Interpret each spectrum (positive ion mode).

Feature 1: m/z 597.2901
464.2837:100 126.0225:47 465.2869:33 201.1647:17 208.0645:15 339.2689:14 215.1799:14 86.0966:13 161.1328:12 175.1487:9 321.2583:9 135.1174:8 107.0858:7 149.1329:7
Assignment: Composition C26H49N2O9S2+; not identified further. RT = 208 s

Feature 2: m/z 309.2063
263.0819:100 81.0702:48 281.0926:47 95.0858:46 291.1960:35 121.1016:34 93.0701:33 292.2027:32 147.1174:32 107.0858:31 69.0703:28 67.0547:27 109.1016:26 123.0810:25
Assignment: Mass differences fit H2O to 291.1960. Small ions: 147.1174 C11H15+, 123.0810 C8H11O+, 121.1016 C9H13+, 109.1016 C8H13+, 107.0858 C8H11+, 95.0858 C7H11+, 93.0701 C7H9+, 81.0702 C6H9+, 69.0703 C5H9+, 67.0547 C5H7+. RT = 208 s

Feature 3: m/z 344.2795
57.0704:100[C4H9+] 136.1127:61[C9H14N+] 81.0701:59[C6H9+] 127.1123:56[C8H15O+] 121.1016:56[C9H13+] 308.2589:54[C19H34NO2+ (loss of 2 H2O)] 109.1016:53[C8H13+] 82.0654:52[C5H8N+] 291.1959:49 107.0859:46[C8H11+] 148.1126:46[C10H14N+] 119.0860:45[C9H11+] 95.0857:45[C7H11+] 93.0701:42[C7H9+]
Assignment: Composition C19H38NO4+; not identified further. A better scan would help confirm this. Confidence 0.93. RT = 208 s

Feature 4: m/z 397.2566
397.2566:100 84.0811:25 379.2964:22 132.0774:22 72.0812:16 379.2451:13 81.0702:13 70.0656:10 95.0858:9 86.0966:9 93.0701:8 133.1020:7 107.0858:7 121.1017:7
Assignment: Small ions: 133.1020 C10H13+, 121.1017 C9H13+, 107.0858 C8H11+, 95.0858 C7H11+, 93.0701 C7H9+, 86.0966 C5H12N+, 84.0811 C5H10N+, 81.0702 C6H9+, 72.0812 C4H10N+, 70.0656 C4H8N+. RT = 209 s

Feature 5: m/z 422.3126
229.1439:100[C12H21O4+] 371.2587:41 109.1016:38[C8H13+] 269.1752:36 173.1178:34[C9H17O3+] 67.0547:23[C5H7+] 81.0702:22[C6H9+] 74.0716:19 93.0701:18[C7H9+] 95.0858:18[C7H11+] 353.2479:17 149.1329:16[C11H17+] 107.0859:16[C8H11+] 230.1471:15
Assignment: Tentatively the lipid MG 18:1;O3 (C21H40O7, [M+NH4]+). Confidence 0.57. RT = 213 s

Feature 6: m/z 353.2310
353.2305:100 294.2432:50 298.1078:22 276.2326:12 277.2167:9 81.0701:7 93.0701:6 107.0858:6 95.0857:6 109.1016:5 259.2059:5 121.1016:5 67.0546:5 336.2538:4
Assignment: Best ion formula, uncertain: C18H34NaO5+. RT = 214 s

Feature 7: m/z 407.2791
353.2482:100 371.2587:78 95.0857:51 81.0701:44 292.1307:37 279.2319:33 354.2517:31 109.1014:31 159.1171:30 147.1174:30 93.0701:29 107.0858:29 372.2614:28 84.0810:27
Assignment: Mass differences fit 2 H2O to 371.2587, 3 H2O to 353.2482. Small ions: 159.1171 C12H15+, 147.1174 C11H15+, 109.1014 C8H13+, 107.0858 C8H11+, 95.0857 C7H11+, 93.0701 C7H9+, 84.0810 C5H10N+, 81.0701 C6H9+. RT = 214 s

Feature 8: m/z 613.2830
462.2681:100 337.2532:49 126.0225:45[C2H8NO3S+] 463.2713:32 480.2783:28 319.2425:19 209.1331:16 498.2894:16 227.1435:15[C16H19O+] 208.0645:14[C7H14NO4S+] 338.2566:13 481.2814:10 86.0967:9[C5H12N+] 159.1171:8[C12H15+]
Assignment: Composition C26H49N2O10S2+; not identified further. Likely class: Steroids and steroid derivatives. Confidence 0.99. RT = 215 s

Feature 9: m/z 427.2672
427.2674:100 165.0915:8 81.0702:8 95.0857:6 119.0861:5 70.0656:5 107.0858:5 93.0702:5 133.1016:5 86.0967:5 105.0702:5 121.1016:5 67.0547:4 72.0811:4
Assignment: Small ions: 133.1016 C10H13+, 121.1016 C9H13+, 119.0861 C9H11+, 107.0858 C8H11+, 105.0702 C8H9+, 95.0857 C7H11+, 93.0702 C7H9+, 86.0967 C5H12N+, 81.0702 C6H9+, 72.0811 C4H10N+, 70.0656 C4H8N+, 67.0547 C5H7+. RT = 215 s

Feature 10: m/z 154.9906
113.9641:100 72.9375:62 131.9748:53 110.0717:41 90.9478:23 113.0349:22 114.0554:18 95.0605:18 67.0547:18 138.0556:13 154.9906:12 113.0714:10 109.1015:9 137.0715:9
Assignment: Probably not a sample metabolite as such: iron adduct ion, FeC4H7N2O+. Confidence 0.95. RT = 215 s

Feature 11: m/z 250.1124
182.0502:100[C6H8N5S+ (loss of C5H8)] 250.1124:53[C11H16N5S+ precursor] 204.1389:39 194.0504:17[C7H8N5S+ (loss of C4H8)] 69.0703:16[C5H9+] 232.1335:13 95.0856:8[C7H11+] 205.1425:6 81.0701:6[C6H9+] 183.0542:5 93.0701:5[C7H9+] 105.0702:4[C8H9+] 107.0859:4[C8H11+] 233.1537:4
Assignment: [M+H]+ of C11H15N5S; best candidate, uncertain: N-(3-methylbut-2-enyl)-2-methylsulfanyl-7H-purin-6-amine, CSc1nc(NCC=C(C)C)c2[nH]cnc2n1. Likely class: Imidazopyrimidines. Confidence 0.66. RT = 216 s.
Possible structures for C11H15N5S [M+H]+ (probability): 0.66 N-(3-methylbut-2-enyl)-2-methylsulfanyl-7H-purin-6-amine, CSc1nc(NCC=C(C)C)c2[nH]cnc2n1; 0.34 not listed

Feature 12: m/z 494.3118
312.1963:100 376.2123:52[C21H30NO5+] 330.2073:47[C20H28NO3+] 313.1804:35 182.0820:34[C9H12NO3+] 81.0702:31[C6H9+] 165.0550:28[C9H9O3+] 151.1122:28[C10H15O+] 136.0764:28[C8H10NO+] 67.0547:28[C5H7+] 95.0857:28[C7H11+] 287.1646:25[C18H23O3+] 93.0701:23[C7H9+] 313.1997:22
Assignment: Best ion formula, uncertain: C27H44NO7+. A better scan would help confirm this. Confidence 0.72. RT = 216 s

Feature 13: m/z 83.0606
56.0500:100[C3H6N+ (loss of HCN)] 83.0607:58[C4H7N2+ precursor] 59.0496:33 74.0968:29 55.0548:11 61.0289:6 74.0604:6 73.0652:6
Assignment: [M+H]+ of C4H6N2; best candidate, uncertain: Fomepizole, Cc1cn[nH]c1. Likely class: Azoles. Confidence 0.63. RT = 217 s.
Possible structures for C4H6N2 [M+H]+ (probability): 0.63 Fomepizole, Cc1cn[nH]c1; 0.06 4-methylimidazole, Cc1cnc[nH]1; 0.31 not listed

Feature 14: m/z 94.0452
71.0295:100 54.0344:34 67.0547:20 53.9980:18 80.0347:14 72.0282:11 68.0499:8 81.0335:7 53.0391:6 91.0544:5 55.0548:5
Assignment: No confident match or formula. RT = 218 s

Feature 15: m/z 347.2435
293.2115:100[C18H29O3+ (loss of 3 H2O)] 275.2009:74[C18H27O2+ (loss of H8O4)] 95.0857:30[C7H11+] 81.0701:29[C6H9+] 109.1015:23[C8H13+] 294.2148:23 121.1016:22[C9H13+] 67.0546:21[C5H7+] 133.1017:19[C10H13+] 276.2043:18 93.0701:17[C7H9+] 107.0858:16[C8H11+] 257.1904:14[C18H25O+ (loss of H10O5)] 135.1174:14[C10H15+]
Assignment: Ion C18H35O6+, likely [M+H]+ of C18H34O6; structure open. Confidence 1.00. RT = 219 s.
Possible structures for C18H34O6 [M+H]+ (probability): 0.30 Phloionic acid, O=C(O)CCCCCCCC(O)C(O)CCCCCCCC(=O)O; 0.70 not listed

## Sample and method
Organism: Mus musculus
MS platform: Q Exactive
Sample: material: feces
Study: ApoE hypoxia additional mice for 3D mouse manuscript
Keywords: bile acids, murine
